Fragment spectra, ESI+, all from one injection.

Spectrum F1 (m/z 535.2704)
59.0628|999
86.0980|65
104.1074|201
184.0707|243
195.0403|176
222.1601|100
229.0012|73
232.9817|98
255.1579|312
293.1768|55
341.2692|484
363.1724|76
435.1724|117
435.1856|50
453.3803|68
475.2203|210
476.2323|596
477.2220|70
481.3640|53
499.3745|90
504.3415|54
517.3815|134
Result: Tentative composition C21H39N6O10+. The call may need more than this one scan. Eluted at 1.8 min.
Annotated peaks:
477.2220 C19H33N4O10+ loss of C2H6N2
476.2323 C19H34N5O9+ loss of C2H5NO
435.1724 C16H27N4O10+ loss of C5H12N2
363.1724 C10H27N4O10+ loss of C11H12N2
222.1601 C12H20N3O+
104.1074 C5H14NO+
86.0980 C5H12N+

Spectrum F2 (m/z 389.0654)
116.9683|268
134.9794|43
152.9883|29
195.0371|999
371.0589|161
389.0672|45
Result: Possibly a dimer of the ion at 195.0371. Mass differences fit H2O to 371.0589. Tentative formulas, best first: C13H18N4O6PS+, score 0.09. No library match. Eluted at 2.0 min.

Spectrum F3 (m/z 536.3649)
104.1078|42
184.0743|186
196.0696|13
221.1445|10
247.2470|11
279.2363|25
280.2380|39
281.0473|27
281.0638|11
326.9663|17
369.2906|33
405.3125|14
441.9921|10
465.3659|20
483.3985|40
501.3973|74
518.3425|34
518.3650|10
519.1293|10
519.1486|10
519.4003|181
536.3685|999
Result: Likely formula C27H54NO7P ([M+H]+, ion C27H55NO7P+). Eluted at 2.3 min.

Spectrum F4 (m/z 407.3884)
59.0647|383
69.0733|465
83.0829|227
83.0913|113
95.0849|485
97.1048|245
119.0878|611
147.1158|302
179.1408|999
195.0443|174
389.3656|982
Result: Tentative composition C27H51O2+. May be an in-source fragment. Eluted at 3.0 min.

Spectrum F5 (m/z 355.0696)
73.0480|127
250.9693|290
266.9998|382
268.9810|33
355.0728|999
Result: Likely siloxane background ion. Eluted at 3.1 min.

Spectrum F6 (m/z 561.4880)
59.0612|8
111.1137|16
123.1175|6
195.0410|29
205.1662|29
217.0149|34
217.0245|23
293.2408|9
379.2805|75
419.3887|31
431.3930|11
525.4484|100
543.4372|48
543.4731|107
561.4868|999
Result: Fragments with one fitting formula: 123.1175 C9H15+, 59.0612 C2H7N2+. No formula scored well. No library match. Eluted at 3.1 min.

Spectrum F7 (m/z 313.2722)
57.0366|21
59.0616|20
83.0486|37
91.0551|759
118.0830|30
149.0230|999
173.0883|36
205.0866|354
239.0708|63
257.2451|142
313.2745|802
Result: Tentative composition C19H37O3+. This ion alone may not settle the call. Eluted at 3.2 min.

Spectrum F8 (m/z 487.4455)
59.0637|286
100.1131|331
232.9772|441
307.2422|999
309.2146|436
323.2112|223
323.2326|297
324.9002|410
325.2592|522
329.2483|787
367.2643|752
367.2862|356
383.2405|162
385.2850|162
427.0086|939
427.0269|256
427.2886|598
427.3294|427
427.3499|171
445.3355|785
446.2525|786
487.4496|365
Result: Tentative composition C28H59N2O4+. This ion alone may not settle the call. Much of the strong signal is not assigned to this ion. Eluted at 3.4 min.

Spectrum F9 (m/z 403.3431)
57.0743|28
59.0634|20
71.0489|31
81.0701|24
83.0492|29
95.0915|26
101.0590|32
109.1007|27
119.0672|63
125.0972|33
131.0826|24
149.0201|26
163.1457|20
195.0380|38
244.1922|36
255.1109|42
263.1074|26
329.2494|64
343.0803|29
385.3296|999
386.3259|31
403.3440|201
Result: Tentative formulas, best first: C23H47O5+, score 0.73. The first would be C23H46O5 as [M+H]+. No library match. Eluted at 3.6 min.

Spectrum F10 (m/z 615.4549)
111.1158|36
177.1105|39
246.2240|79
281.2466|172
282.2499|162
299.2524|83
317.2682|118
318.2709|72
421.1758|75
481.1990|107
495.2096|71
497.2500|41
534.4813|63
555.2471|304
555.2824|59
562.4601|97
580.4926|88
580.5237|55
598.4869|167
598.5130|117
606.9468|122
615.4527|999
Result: Fragments with one fitting formula: 111.1158 C8H15+. No formula scored well. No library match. Eluted at 3.6 min.

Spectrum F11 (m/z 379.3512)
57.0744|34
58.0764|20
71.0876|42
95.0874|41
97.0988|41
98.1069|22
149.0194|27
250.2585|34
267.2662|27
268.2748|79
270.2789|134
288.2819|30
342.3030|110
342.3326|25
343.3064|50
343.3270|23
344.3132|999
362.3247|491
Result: Tentative composition C20H47N2O4+. This ion alone may not settle the call. Eluted at 3.7 min.

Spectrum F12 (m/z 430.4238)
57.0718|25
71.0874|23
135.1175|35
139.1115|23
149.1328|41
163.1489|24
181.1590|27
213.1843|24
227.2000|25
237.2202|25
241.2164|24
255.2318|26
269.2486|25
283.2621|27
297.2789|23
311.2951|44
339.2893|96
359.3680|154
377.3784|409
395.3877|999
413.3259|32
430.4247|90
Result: Likely formula C26H52O3 ([M+NH4]+, ion C26H56NO3+). Likely class: Fatty Acyls. Eluted at 3.8 min.
Annotated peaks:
430.4247 C26H56NO3+ (precursor)
395.3877 C26H51O2+ loss of H2O + NH3
377.3784 C26H49O+ loss of 2 H2O + NH3
359.3680 C26H47+ loss of H9NO3
149.1328 C11H17+
Structure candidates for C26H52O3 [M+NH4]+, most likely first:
16-hydroxyhexacosanoic acid, CCCCCCCCCCC(O)CCCCCCCCCCCCCCC(=O)O, p=5%
17-hydroxyhexacosanoic acid, CCCCCCCCCC(O)CCCCCCCCCCCCCCCC(=O)O, p=4%
15-hydroxyhexacosanoic acid, CCCCCCCCCCCC(O)CCCCCCCCCCCCCC(=O)O, p=4%
14-hydroxyhexacosanoic acid, CCCCCCCCCCCCC(O)CCCCCCCCCCCCC(=O)O, p=4%
20-hydroxyhexacosanoic acid, CCCCCCC(O)CCCCCCCCCCCCCCCCCCC(=O)O, p=4%
not listed, p=79%

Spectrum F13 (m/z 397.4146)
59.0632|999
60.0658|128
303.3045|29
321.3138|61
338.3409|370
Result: Likely formula C25H53N2O ([M]+, ion C25H53N2O+). Much of the strong signal is not assigned to this ion. Eluted at 4.6 min.

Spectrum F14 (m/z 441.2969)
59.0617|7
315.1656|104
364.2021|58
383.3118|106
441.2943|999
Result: Tentative composition C26H42NaO4+. This ion alone may not settle the call. Eluted at 4.8 min.

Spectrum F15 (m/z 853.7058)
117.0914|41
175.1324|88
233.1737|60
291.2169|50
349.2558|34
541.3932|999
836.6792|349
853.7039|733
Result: Tentative composition C58H93O4+. This ion alone may not settle the call. Eluted at 5.1 min.

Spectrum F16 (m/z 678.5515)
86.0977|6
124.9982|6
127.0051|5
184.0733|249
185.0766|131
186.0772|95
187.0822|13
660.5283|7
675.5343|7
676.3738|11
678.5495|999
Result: Tentative formulas, best first: C36H77N3O6P+, score 0.26. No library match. Eluted at 5.2 min.

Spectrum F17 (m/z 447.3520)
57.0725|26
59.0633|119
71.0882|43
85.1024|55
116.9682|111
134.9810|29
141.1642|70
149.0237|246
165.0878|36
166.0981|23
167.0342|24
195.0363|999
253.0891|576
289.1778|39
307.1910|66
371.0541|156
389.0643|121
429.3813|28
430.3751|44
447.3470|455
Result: Fragments with one fitting formula: 141.1642 C10H21+, 85.1024 C6H13+. No formula scored well. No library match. Eluted at 5.5 min.

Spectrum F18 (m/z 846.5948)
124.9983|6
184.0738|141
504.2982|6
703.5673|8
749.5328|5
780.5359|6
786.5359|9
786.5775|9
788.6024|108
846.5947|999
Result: Tentative composition C49H85NO8P+. Eluted at 5.9 min.
Annotated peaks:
846.5947 C49H85NO8P+ (precursor)
786.5775 C47H81NO6P+ loss of C2H4O2
780.5359 C47H75NO6P+ loss of C2H10O2
184.0738 C5H15NO4P+

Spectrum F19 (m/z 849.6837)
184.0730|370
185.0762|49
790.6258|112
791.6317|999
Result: Tentatively the lipid SM 43:2;O2 (C48H95N2O6P, [M+Na]+). A better scan would help confirm this. Eluted at 7.9 min.
Annotated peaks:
791.6317 C46H89NaO6P+ loss of C2H6N2

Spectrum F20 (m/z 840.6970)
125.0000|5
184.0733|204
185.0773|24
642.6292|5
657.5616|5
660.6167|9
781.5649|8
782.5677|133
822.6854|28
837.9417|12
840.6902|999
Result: Tentatively the lipid SM 44:3;O2 (C49H95N2O6P, [M+H]+). What was isolated is the M+1 isotope of that ion. Eluted at 8.0 min.

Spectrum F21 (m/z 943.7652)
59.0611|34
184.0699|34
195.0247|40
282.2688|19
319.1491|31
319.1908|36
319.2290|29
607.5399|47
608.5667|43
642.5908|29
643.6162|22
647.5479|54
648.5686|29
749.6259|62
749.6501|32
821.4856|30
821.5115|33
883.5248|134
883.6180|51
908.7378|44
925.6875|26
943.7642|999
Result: Tentative composition C57H103N2O8+. This ion alone may not settle the call. Eluted at 8.9 min.
Annotated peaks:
943.7642 C57H103N2O8+ (precursor)
908.7378 C57H98NO7+ loss of H2O + NH3
749.6501 C50H85O4+ loss of C7H18N2O4
749.6259 C46H85O7+ loss of C11H18N2O
648.5686 C44H74NO2+
647.5479 C37H75O8+
607.5399 C37H71N2O4+
319.2290 C20H31O3+
319.1908 C19H27O4+
59.0611 C2H7N2+

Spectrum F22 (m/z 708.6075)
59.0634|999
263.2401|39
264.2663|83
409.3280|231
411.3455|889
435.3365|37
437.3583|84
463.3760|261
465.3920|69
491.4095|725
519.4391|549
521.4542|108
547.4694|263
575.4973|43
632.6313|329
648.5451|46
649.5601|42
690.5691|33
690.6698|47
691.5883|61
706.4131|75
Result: Ion formula C43H82NO6+; adduct and structure open. Eluted at 8.9 min.
Annotated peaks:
691.5883 C43H79O6+ loss of NH3
547.4694 C35H63O4+ loss of C8H19NO2
521.4542 C33H61O4+ loss of C10H21NO2
519.4391 C33H59O4+ loss of C10H23NO2
491.4095 C31H55O4+
465.3920 C29H53O4+
463.3760 C29H51O4+
411.3455 C25H47O4+

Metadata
Species: Homo sapiens
Sample metadata: clinical group: bipolar disorder (type I); method: positive mode QTOF; material: fasted plasma
Data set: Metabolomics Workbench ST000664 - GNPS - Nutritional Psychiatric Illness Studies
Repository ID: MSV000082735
